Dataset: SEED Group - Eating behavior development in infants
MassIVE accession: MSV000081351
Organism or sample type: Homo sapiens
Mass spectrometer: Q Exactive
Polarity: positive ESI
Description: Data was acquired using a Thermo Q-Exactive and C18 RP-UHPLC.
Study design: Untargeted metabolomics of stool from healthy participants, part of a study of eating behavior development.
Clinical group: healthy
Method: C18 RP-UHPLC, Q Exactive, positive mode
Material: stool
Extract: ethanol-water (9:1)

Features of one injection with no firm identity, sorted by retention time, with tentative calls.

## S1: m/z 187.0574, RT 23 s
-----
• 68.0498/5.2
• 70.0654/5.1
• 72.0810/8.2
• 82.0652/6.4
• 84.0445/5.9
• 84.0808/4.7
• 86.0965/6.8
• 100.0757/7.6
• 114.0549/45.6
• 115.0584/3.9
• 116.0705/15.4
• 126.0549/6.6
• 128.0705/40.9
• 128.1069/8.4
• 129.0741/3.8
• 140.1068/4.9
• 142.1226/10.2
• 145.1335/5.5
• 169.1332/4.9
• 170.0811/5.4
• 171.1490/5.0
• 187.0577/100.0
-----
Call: Fragments with one fitting formula: 114.0549 C5H8NO2+, 84.0445 C4H6NO+, 82.0652 C5H8N+.

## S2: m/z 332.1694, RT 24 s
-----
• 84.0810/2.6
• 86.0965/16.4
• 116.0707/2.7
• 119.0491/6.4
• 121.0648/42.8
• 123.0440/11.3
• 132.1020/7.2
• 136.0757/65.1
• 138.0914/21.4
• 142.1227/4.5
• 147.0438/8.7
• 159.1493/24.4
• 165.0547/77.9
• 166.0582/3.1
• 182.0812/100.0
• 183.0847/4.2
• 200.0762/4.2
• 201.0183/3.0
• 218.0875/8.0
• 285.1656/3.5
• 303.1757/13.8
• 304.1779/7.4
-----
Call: Fragments: 182.0812 C9H12NO3+, 165.0547 C9H9O3+, 136.0757 C8H10NO+, 121.0648 C8H9O+. Best ion formula, uncertain: C15H26NO7+.

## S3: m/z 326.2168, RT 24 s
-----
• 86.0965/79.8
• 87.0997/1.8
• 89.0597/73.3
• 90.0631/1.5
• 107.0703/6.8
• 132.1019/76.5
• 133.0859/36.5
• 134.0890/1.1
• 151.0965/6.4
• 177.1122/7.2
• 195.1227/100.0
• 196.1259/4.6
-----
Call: Best ion formula, uncertain: C14H32NO7+. This ion alone may not settle the call.
